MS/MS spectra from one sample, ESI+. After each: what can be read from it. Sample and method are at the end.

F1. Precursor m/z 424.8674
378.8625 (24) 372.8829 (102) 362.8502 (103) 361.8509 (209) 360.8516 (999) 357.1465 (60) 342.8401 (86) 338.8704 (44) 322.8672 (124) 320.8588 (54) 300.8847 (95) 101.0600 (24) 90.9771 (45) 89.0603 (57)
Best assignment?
Likely inorganic or metal-containing ion. Elutes at 13.0 min.

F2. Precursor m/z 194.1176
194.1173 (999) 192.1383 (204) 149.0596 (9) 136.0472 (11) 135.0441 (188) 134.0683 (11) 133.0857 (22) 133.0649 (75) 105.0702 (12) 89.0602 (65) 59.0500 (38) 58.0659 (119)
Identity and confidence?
Ion C11H16NO2+, likely [M+H]+ of C11H15NO2; structure open. Elutes at 13.1 min.
Peak assignments: 194.1173 precursor; 149.0596 C9H9O2+ (loss of C2H7N); 135.0441 C8H7O2+ (loss of C3H9N); 133.0649 C9H9O+ (loss of C2H7NO); 105.0702 C8H9+ (loss of C3H7NO2); 59.0500 C3H7O+; 58.0659 C3H8N+
Candidates for C11H15NO2 [M+H]+, with the chance of each: 3,4-Methylenedioxy-N-methylamphetamine (MDMA), CNC(C)Cc1ccc2c(c1)OCO2, p=0.38; 1,3-Benzodioxolylbutanamine, CCC(N)Cc1ccc2c(c1)OCO2, p=0.05; not listed, p=0.57

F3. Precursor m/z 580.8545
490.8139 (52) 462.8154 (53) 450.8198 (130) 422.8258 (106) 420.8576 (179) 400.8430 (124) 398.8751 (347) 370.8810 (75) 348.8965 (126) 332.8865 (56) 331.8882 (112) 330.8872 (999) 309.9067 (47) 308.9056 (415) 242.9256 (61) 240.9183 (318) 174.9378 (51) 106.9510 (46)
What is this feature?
Likely inorganic or metal-containing ion. Elutes at 11.9 min.

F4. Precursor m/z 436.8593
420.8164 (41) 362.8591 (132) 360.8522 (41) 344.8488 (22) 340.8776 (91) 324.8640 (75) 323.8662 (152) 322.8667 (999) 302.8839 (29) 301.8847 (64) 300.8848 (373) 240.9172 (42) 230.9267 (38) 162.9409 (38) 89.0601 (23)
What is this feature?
Likely inorganic or metal-containing ion. Elutes at 12.5 min.

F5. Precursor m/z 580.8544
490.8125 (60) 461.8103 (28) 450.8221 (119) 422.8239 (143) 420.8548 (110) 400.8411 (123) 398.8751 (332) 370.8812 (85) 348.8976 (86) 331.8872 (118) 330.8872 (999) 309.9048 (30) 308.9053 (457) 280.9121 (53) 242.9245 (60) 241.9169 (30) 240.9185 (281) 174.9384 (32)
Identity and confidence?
Likely inorganic or metal-containing ion. Elutes at 12.5 min.

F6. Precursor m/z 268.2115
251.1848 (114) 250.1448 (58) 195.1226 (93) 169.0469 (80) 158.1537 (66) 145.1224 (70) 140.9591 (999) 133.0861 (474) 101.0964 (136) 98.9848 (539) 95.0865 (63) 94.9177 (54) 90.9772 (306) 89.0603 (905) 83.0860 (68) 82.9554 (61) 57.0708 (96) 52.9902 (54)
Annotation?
Ion formula C12H30NO5+; adduct and structure open. Elutes at 12.7 min.

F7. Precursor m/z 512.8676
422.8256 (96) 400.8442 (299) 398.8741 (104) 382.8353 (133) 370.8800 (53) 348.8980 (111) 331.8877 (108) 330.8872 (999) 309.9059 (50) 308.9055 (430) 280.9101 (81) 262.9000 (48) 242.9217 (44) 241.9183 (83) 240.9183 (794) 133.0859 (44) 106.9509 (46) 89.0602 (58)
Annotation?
Likely inorganic or metal-containing ion. Elutes at 12.3 min.

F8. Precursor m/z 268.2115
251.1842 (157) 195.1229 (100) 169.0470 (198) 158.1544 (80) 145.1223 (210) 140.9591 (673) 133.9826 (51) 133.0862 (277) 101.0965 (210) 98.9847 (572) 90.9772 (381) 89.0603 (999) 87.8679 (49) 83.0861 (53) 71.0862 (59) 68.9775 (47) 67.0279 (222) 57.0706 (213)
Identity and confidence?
Likely Tetraethyleneglycol monobutyl ether, CCCCOCCOCCOCCOCCO or a close isomer (C12H26O5, [M+NH4]+). Class: Organooxygen compounds. Elutes at 11.8 min.
Peak assignments: 251.1842 C12H27O5+ (loss of NH3); 195.1229 C8H19O5+ (loss of C4H11N); 158.1544 C9H20NO+; 145.1223 C8H17O2+; 133.0862 C6H13O3+; 101.0965 C6H13O+; 89.0603 C4H9O2+; 83.0861 C6H11+; 71.0862 C5H11+; 57.0706 C4H9+
Candidates for C12H26O5 [M+NH4]+, with the chance of each: Tetraethyleneglycol monobutyl ether, CCCCOCCOCCOCCOCCO, p=0.42; not listed, p=0.58

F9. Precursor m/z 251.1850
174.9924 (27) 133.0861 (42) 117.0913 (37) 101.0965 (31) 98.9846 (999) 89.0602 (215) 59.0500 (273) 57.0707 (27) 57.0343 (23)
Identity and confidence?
Ion formula C12H27O5+; adduct and structure open. Some main peaks are unassigned, so the spectrum may be mixed. Elutes at 12.4 min.

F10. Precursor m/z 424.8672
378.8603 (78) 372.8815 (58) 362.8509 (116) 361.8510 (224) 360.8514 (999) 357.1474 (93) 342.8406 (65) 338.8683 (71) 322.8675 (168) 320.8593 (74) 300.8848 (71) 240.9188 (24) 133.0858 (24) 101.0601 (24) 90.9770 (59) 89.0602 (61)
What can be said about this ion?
Likely inorganic or metal-containing ion. Elutes at 12.1 min.

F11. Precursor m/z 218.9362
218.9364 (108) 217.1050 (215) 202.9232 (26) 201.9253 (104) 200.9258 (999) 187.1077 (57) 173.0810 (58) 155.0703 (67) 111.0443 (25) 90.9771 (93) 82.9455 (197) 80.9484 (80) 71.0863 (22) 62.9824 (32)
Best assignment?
Likely inorganic or metal-containing ion. Elutes at 12.8 min.

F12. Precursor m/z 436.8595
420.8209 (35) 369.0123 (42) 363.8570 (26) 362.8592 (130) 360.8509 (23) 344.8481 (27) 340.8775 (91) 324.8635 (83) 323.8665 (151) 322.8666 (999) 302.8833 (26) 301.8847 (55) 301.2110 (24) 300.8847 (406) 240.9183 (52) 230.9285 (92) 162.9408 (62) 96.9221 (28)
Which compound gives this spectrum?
Likely inorganic or metal-containing ion. Elutes at 11.7 min.

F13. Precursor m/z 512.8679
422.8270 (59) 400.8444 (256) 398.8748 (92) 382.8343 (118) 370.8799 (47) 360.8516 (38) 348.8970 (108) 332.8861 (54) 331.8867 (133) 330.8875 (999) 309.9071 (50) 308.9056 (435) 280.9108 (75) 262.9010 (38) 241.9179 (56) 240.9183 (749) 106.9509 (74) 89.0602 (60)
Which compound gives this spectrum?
Likely inorganic or metal-containing ion. Elutes at 11.9 min.

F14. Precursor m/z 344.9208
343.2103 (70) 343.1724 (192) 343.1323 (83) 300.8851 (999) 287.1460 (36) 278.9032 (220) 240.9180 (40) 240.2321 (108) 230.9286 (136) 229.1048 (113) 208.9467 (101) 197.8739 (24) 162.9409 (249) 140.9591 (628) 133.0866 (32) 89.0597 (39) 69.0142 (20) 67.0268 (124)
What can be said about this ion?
Likely inorganic or metal-containing ion. Elutes at 12.3 min.

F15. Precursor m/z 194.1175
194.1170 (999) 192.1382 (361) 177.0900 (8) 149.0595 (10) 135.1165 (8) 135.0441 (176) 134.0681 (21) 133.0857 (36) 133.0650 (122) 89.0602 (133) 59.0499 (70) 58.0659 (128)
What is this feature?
Ion C11H16NO2+, likely [M+H]+ of C11H15NO2; structure open. Elutes at 12.4 min.
Peak assignments: 194.1170 precursor; 135.0441 C8H7O2+ (loss of C3H9N); 133.0650 C9H9O+ (loss of C2H7NO); 59.0499 C3H7O+; 58.0659 C3H8N+
Candidates for C11H15NO2 [M+H]+, with the chance of each: 3,4-Methylenedioxy-N-methylamphetamine (MDMA), CNC(C)Cc1ccc2c(c1)OCO2, p=0.44; 1,3-Benzodioxolylbutanamine, CCC(N)Cc1ccc2c(c1)OCO2, p=0.07; CNC(C)Cc1cccc(C(=O)O)c1 (in silico), p=0.03; not listed, p=0.46

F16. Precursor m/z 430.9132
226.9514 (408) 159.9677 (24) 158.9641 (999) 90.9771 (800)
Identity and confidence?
Likely inorganic or metal-containing ion. Elutes at 12.0 min.

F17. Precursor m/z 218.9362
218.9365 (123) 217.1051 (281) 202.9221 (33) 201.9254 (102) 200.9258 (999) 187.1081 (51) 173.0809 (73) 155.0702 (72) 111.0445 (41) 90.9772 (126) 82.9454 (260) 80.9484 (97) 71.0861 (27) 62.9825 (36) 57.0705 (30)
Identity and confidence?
Likely inorganic or metal-containing ion. Elutes at 12.4 min.

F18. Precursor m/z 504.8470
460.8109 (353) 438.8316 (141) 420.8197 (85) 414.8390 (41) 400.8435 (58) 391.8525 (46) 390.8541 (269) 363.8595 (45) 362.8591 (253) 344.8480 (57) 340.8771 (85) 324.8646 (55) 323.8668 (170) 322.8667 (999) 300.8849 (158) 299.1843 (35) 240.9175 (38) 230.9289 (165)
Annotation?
Likely inorganic or metal-containing ion. Elutes at 12.6 min.

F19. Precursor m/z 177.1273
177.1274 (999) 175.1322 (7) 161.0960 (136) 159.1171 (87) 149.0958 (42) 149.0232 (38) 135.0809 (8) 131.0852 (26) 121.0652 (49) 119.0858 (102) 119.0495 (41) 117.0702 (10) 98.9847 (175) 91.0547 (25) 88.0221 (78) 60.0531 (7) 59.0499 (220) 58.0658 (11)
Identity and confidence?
Ion C12H17O+, likely [M+H]+ of C12H16O; structure open. Elutes at 12.7 min.
Peak assignments: 177.1274 precursor; 161.0960 C11H13O+ (loss of CH4); 159.1171 C12H15+ (loss of H2O); 149.0958 C10H13O+ (loss of C2H4); 131.0852 C10H11+ (loss of C2H6O); 121.0652 C8H9O+ (loss of C4H8); 119.0858 C9H11+ (loss of C3H6O); 119.0495 C8H7O+ (loss of C4H10); 117.0702 C9H9+ (loss of C3H8O); 91.0547 C7H7+ (loss of C5H10O); 59.0499 C3H7O+

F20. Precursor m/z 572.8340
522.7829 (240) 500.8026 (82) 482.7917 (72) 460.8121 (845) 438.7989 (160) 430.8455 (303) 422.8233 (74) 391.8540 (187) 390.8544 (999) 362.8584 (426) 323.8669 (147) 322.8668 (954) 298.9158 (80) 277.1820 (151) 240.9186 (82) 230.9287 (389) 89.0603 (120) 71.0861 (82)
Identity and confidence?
Likely inorganic or metal-containing ion. Elutes at 12.8 min.

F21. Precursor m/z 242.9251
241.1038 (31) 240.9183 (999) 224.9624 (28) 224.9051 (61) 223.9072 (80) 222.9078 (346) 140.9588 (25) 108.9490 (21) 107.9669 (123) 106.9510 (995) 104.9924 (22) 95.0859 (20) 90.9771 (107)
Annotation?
Likely inorganic or metal-containing ion. Elutes at 12.3 min.

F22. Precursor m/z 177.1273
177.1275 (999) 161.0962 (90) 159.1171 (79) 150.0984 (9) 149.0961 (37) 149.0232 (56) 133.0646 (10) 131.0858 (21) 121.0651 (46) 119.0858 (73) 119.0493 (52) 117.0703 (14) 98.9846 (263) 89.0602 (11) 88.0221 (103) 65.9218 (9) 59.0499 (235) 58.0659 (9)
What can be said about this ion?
Ion C12H17O+, likely [M+H]+ of C12H16O; structure open. Elutes at 13.1 min.
Peak assignments: 177.1275 precursor; 161.0962 C11H13O+ (loss of CH4); 159.1171 C12H15+ (loss of H2O); 149.0961 C10H13O+ (loss of C2H4); 131.0858 C10H11+ (loss of C2H6O); 121.0651 C8H9O+ (loss of C4H8); 119.0858 C9H11+ (loss of C3H6O); 119.0493 C8H7O+ (loss of C4H10); 117.0703 C9H9+ (loss of C3H8O); 59.0499 C3H7O+

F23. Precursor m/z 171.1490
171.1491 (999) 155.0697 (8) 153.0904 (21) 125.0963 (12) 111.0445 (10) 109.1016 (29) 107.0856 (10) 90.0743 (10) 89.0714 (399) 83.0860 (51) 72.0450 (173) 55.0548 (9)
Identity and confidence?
Tentatively 3-Cyclohexyl-1,1-dimethylurea, CN(C)C(=O)NC1CCCCC1 (C9H18N2O, [M+H]+). Elutes at 12.0 min.
Peak assignments: 171.1491 precursor; 109.1016 C8H13+ (loss of CH6N2O); 89.0714 C3H9N2O+ (loss of C6H10); 83.0860 C6H11+ (loss of C3H8N2O); 72.0450 C3H6NO+ (loss of C6H13N)
Candidates for C9H18N2O [M+H]+, with the chance of each: 3-Cyclohexyl-1,1-dimethylurea, CN(C)C(=O)NC1CCCCC1, p=0.65; not listed, p=0.35

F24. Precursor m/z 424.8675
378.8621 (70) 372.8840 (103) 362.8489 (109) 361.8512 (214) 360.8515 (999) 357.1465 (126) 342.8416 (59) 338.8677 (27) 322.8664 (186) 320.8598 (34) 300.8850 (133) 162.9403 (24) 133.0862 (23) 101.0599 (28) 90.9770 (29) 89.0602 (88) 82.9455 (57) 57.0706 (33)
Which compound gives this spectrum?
Likely inorganic or metal-containing ion. Elutes at 11.7 min.

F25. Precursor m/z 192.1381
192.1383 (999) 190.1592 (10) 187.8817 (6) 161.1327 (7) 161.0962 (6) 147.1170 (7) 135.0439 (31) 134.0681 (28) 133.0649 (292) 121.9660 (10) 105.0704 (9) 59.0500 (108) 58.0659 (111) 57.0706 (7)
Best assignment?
Ion C12H18NO+, likely [M+H]+ of C12H17NO; structure open. Elutes at 11.7 min.
Peak assignments: 192.1383 precursor; 133.0649 C9H9O+ (loss of C3H9N); 59.0500 C3H7O+; 58.0659 C3H8N+

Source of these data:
Organism: Thalassiosira weissflogii
Instrument: Q Exactive Plus
Treatment: hydrogen peroxide hydrolysis (3% H2O2, 50 C, 8 h)
Material: mannose-rich polymer (slime)
Data set: Cut slime Mannose partlial hydrolysis 1-10dilution LC-MS HILIC Orbitrap pos+neg MSMStop5
MassIVE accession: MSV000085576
